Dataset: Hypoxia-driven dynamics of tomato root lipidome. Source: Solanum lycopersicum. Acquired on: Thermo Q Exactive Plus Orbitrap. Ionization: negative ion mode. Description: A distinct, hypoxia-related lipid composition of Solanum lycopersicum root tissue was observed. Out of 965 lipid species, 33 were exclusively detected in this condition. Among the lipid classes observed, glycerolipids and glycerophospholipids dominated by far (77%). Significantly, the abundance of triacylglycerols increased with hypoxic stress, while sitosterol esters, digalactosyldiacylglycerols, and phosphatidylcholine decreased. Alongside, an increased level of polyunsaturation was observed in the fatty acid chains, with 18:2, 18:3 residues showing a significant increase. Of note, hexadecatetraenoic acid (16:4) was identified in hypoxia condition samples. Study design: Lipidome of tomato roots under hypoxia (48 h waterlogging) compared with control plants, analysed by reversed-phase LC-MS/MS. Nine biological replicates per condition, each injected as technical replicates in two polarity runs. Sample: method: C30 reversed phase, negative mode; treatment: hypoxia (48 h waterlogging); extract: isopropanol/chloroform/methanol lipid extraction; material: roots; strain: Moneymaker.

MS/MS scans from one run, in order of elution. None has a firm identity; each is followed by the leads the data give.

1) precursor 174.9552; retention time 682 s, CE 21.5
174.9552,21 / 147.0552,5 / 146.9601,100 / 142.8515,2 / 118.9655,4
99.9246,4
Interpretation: Reads as inorganic or metal-containing ion. Estimated probability 0.80.

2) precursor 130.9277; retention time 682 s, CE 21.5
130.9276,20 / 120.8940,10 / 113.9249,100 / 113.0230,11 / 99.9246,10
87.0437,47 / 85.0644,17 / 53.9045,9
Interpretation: Reads as inorganic or metal-containing ion. Estimated probability 0.80. The spectrum may be mixed.

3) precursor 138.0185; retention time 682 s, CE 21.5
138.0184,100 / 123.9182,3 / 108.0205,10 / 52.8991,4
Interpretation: Reads as inorganic or metal-containing ion. A better scan would help confirm this. Estimated probability 0.78.

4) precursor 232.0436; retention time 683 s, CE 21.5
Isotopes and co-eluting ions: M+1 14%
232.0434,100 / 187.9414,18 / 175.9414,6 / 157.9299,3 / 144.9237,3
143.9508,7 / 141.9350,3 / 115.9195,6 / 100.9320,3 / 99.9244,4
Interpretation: Reads as inorganic or metal-containing ion. Estimated probability 0.80.

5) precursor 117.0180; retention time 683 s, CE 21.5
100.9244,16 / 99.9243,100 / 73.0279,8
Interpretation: Reads as inorganic or metal-containing ion. Estimated probability 0.80. The spectrum may be mixed.

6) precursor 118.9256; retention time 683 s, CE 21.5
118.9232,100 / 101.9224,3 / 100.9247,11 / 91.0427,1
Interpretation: Reads as inorganic or metal-containing ion. A better scan would help confirm this. Estimated probability 0.78. The spectrum may be mixed.

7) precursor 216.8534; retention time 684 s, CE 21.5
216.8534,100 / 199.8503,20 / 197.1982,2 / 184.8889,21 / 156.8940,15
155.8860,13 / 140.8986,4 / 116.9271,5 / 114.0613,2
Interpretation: Reads as inorganic or metal-containing ion. Estimated probability 0.80.

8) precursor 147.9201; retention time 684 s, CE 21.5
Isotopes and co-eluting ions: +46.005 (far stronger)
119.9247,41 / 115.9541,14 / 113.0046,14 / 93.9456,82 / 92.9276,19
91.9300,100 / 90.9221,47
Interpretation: Reads as inorganic or metal-containing ion. Estimated probability 0.80.

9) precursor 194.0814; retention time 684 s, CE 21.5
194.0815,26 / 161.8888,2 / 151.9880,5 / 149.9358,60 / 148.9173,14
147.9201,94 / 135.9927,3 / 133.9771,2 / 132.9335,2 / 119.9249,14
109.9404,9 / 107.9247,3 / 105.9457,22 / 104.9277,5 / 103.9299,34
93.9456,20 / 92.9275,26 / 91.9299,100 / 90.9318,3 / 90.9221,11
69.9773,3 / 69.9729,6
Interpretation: Reads as inorganic or metal-containing ion. Estimated probability 0.80. The spectrum may be mixed.

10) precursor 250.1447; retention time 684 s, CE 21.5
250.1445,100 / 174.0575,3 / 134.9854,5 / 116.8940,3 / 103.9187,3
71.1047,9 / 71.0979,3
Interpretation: Reads as inorganic or metal-containing ion. A better scan would help confirm this. Estimated probability 0.78.

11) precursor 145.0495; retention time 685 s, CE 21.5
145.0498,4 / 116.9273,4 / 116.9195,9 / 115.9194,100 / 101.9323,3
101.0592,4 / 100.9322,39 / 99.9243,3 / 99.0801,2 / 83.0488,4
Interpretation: Reads as inorganic or metal-containing ion. Estimated probability 0.80. The spectrum may be mixed.

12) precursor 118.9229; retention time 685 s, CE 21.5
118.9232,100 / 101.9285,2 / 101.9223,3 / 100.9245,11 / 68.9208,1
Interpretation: Reads as inorganic or metal-containing ion. Estimated probability 0.65. The spectrum may be mixed.

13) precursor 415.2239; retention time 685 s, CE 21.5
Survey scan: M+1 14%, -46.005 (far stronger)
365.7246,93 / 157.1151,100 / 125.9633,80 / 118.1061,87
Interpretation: Best ion formula, uncertain: C23H31N2O5-. This ion alone may not settle the call. Much of the strong signal is not assigned to this ion.

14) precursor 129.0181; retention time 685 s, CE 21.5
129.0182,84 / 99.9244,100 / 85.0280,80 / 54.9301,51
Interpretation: Reads as inorganic or metal-containing ion. A better scan would help confirm this. Estimated probability 0.78. The spectrum may be mixed.

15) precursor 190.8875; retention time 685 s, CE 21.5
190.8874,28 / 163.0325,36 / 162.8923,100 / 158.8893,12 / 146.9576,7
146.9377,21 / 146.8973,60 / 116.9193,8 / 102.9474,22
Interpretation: Reads as inorganic or metal-containing ion. Estimated probability 0.80. The spectrum may be mixed.
